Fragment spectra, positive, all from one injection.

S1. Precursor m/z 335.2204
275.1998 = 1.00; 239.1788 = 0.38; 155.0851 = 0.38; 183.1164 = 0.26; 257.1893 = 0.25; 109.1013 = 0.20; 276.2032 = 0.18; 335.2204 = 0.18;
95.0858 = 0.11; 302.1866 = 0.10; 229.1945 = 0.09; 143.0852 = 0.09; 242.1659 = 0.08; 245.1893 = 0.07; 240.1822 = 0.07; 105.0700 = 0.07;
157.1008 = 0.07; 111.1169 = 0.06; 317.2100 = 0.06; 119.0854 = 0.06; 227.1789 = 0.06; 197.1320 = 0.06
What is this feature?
Fragments with one fitting formula: 157.1008 C12H13+, 143.0852 C11H11+, 119.0854 C9H11+, 111.1169 C8H15+, 109.1013 C8H13+, 105.0700 C8H9+, 95.0858 C7H11+. No confident formula. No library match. Elutes at 35.1 min.

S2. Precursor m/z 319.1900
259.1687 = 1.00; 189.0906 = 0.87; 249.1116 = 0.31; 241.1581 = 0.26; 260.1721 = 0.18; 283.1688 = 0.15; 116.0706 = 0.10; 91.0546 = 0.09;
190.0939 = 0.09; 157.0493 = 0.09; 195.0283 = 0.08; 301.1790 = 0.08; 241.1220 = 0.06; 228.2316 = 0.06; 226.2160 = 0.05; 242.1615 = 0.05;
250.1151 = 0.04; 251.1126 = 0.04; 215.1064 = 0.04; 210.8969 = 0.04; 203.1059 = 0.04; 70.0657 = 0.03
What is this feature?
Fragments with one fitting formula: 157.0493 C7H9O4+, 116.0706 C5H10NO2+, 91.0546 C7H7+. No confident formula. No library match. Elutes at 35.1 min.

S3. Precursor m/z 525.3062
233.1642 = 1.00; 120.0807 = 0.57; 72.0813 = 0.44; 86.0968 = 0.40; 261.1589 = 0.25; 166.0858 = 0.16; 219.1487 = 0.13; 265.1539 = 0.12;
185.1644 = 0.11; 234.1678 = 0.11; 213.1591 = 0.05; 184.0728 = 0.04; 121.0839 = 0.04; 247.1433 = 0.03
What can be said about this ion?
Fragments with one fitting formula: 120.0807 C8H10N+, 86.0968 C5H12N+. Possible markers: 120.0807 (phenylalanine immonium). No confident formula. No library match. Elutes at 35.2 min.

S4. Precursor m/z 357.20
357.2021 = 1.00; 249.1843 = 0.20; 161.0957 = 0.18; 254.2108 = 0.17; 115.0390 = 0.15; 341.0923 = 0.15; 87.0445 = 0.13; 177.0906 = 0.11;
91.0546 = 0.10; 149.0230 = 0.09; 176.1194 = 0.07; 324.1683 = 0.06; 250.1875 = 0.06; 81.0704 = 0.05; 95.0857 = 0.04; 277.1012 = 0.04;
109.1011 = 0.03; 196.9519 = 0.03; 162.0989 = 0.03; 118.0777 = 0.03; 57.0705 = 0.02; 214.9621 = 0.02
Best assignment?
Fragments with one fitting formula: 115.0390 C5H7O3+, 109.1011 C8H13+, 95.0857 C7H11+, 91.0546 C7H7+. Possible markers: 91.0546 (benzyl or tropylium). No confident formula. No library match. Elutes at 35.2 min.

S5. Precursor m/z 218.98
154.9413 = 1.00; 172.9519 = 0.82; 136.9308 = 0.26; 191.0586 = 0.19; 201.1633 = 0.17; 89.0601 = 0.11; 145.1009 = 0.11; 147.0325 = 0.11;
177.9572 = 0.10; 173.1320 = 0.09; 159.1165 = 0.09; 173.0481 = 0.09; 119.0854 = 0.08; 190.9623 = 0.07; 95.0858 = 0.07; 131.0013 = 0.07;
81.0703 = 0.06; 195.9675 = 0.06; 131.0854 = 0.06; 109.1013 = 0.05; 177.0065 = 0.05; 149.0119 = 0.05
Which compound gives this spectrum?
No confident formula. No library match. Elutes at 35.2 min.

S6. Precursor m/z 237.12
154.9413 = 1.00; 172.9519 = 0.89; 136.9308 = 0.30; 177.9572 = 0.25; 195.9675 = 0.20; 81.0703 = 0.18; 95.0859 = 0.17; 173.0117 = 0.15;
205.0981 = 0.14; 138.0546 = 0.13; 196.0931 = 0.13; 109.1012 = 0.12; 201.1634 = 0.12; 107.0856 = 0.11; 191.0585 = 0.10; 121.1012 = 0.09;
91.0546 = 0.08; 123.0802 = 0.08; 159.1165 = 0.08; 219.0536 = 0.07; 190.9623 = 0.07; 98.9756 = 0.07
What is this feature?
Fragments with one fitting formula: 123.0802 C8H11O+, 109.1012 C8H13+, 107.0856 C8H11+, 95.0859 C7H11+. No confident formula. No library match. Elutes at 35.2 min.

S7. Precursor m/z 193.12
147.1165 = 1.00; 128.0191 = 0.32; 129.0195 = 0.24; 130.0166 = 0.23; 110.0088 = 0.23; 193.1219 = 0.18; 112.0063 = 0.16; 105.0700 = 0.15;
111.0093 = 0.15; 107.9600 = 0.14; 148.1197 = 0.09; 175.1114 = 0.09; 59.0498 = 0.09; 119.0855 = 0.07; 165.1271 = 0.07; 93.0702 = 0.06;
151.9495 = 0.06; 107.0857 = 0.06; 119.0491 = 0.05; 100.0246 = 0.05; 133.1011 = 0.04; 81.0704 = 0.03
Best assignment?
Fragments with one fitting formula: 165.1271 C11H17O+, 147.1165 C11H15+, 119.0855 C9H11+. No confident formula. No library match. Elutes at 35.2 min.

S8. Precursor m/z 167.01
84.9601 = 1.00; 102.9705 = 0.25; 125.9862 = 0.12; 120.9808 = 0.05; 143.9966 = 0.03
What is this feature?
Probably not a sample metabolite as such: calcium adduct ion, CaC3H8N2O2Na+. Elutes at 35.2 min.

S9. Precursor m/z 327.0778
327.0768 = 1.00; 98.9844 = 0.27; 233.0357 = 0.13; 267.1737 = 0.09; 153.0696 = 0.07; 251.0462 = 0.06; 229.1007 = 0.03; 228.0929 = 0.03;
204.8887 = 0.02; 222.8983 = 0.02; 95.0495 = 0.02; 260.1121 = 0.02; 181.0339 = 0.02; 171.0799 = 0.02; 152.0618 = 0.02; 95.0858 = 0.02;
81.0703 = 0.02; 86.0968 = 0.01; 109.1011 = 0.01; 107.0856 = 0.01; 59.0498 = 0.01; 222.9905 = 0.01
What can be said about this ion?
Fragments with one fitting formula: 171.0799 C12H11O+, 95.0858 C7H11+. No confident formula. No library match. Elutes at 35.3 min.

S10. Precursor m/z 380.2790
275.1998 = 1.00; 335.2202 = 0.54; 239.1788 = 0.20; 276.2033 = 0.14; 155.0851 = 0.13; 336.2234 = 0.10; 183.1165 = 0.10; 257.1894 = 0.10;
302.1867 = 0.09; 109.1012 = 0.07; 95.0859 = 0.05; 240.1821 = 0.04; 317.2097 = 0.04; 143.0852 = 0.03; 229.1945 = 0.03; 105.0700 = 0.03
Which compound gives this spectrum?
Fragments with one fitting formula: 155.0851 C12H11+, 109.1012 C8H13+. No confident formula. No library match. Elutes at 35.3 min.

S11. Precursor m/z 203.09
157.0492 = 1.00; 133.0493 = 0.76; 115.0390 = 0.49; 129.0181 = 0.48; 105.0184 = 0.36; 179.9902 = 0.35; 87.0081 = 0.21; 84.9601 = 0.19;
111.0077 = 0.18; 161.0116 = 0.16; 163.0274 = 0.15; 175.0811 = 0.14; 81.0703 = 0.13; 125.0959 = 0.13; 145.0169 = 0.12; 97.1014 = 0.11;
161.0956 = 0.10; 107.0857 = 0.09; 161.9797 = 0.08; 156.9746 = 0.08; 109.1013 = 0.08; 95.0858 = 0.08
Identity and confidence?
Fragments with one fitting formula: 157.0492 C7H9O4+, 133.0493 C5H9O4+, 129.0181 C5H5O4+, 125.0959 C8H13O+, 115.0390 C5H7O3+, 105.0184 C3H5O4+, 97.1014 C7H13+, 95.0858 C7H11+. No confident formula. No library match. Elutes at 35.3 min.

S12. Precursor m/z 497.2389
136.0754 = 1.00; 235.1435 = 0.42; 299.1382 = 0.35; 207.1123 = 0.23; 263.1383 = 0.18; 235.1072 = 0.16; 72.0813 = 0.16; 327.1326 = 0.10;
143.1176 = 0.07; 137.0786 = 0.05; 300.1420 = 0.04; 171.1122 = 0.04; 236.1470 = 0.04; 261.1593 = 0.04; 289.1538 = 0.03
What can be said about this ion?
Fragments with one fitting formula: 143.1176 C7H15N2O+, 136.0754 C8H10NO+. Possible markers: 136.0754 (tyrosine immonium). No confident formula. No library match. Elutes at 35.3 min.

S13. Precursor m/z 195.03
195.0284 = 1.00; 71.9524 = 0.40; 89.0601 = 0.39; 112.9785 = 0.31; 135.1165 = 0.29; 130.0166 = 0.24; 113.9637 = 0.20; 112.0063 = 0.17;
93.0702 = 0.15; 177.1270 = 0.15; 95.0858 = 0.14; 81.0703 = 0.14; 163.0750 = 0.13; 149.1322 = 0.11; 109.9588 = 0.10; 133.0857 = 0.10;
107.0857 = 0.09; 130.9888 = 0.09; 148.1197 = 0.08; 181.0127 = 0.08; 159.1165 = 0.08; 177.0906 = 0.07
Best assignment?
No confident formula. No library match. Elutes at 35.3 min.

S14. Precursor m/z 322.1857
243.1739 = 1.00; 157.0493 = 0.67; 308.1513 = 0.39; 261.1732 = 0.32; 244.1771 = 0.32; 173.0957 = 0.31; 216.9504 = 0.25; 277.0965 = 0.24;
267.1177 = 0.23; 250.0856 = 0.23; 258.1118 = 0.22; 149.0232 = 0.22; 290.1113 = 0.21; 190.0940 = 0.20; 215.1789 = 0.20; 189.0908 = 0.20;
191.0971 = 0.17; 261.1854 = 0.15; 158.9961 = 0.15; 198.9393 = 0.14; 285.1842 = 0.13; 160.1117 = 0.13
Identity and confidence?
No confident formula. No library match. Elutes at 35.3 min.

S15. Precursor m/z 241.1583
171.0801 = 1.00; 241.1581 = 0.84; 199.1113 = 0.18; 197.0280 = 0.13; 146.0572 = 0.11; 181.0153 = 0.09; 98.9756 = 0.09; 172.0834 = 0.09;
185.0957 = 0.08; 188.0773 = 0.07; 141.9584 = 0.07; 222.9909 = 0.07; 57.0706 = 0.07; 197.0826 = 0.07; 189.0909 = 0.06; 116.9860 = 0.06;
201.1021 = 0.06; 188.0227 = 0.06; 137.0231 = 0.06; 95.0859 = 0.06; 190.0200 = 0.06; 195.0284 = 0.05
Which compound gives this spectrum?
Fragments with one fitting formula: 95.0859 C7H11+. No confident formula. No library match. Elutes at 35.3 min.

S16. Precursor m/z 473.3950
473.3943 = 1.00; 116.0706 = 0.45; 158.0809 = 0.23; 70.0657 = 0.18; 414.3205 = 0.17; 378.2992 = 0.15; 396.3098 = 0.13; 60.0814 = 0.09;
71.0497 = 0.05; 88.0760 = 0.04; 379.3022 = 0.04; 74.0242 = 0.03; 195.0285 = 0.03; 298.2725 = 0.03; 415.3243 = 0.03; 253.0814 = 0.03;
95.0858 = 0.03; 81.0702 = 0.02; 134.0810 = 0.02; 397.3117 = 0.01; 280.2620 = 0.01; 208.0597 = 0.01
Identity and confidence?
Fragments with one fitting formula: 158.0809 C7H12NO3+, 116.0706 C5H10NO2+, 95.0858 C7H11+, 88.0760 C4H10NO+. No confident formula. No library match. Elutes at 35.3 min.

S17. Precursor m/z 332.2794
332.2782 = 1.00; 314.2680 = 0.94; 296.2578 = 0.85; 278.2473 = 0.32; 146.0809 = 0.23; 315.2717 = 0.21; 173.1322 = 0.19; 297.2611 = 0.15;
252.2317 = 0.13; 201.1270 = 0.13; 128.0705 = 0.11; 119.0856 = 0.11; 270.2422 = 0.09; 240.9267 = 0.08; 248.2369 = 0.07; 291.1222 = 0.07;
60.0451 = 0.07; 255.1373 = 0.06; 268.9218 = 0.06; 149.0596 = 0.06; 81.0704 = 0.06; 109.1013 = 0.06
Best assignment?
Fragments with one fitting formula: 146.0809 C6H12NO3+, 128.0705 C6H10NO2+, 119.0856 C9H11+, 109.1013 C8H13+. No confident formula. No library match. Elutes at 35.3 min.

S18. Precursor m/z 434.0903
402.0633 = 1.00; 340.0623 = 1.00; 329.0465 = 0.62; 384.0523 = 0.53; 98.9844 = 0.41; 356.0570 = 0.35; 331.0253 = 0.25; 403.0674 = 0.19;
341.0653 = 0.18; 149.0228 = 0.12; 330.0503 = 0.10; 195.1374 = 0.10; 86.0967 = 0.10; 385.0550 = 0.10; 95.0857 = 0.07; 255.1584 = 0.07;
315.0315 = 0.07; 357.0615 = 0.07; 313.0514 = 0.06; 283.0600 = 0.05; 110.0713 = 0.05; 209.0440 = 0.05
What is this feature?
Fragments with one fitting formula: 149.0228 C8H5O3+, 110.0713 C5H8N3+, 95.0857 C7H11+, 86.0967 C5H12N+. No confident formula. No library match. Elutes at 35.3 min.

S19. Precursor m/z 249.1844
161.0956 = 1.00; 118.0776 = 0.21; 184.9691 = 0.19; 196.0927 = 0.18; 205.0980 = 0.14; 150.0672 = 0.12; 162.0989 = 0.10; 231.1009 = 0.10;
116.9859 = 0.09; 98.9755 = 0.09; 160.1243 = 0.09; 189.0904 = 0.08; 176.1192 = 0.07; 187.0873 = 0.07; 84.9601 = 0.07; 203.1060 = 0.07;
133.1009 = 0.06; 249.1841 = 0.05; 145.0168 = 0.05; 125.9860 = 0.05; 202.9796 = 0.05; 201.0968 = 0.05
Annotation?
Fragments with one fitting formula: 161.0956 C11H13O+, 133.1009 C10H13+. No confident formula. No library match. Elutes at 35.4 min.

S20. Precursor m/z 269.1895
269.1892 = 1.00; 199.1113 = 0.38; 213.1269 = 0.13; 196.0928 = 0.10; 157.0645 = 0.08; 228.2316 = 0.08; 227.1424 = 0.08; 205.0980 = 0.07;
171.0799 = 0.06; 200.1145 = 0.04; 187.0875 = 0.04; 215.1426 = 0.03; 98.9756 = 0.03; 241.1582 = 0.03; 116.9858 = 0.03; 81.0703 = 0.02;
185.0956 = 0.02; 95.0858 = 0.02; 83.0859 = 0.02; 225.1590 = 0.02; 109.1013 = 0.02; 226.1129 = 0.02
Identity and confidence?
Fragments with one fitting formula: 171.0799 C12H11O+, 109.1013 C8H13+, 95.0858 C7H11+. No confident formula. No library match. Elutes at 35.4 min.

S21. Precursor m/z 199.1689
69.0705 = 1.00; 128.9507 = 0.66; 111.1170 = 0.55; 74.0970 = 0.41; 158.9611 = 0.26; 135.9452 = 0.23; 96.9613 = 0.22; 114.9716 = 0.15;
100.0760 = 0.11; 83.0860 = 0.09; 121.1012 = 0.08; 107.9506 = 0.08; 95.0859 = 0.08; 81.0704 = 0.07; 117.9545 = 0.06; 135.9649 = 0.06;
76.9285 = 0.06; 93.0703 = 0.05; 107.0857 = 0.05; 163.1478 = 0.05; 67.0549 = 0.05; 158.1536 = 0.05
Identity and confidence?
Fragments with one fitting formula: 111.1170 C8H15+. No confident formula. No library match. Elutes at 35.4 min.

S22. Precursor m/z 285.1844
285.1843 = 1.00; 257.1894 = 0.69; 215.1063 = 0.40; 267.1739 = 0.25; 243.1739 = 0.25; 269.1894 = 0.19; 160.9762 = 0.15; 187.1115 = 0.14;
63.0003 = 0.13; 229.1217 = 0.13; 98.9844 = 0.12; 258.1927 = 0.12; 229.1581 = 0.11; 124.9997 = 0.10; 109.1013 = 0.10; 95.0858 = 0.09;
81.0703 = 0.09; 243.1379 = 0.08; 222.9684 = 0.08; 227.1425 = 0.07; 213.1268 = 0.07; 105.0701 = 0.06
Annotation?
Fragments with one fitting formula: 109.1013 C8H13+, 105.0701 C8H9+, 95.0858 C7H11+. No confident formula. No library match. Elutes at 35.4 min.

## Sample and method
Organism or sample type: Aspergillus wentii
Mass spectrometer: Q Exactive
Dataset: FAC-MS A terreus
MassIVE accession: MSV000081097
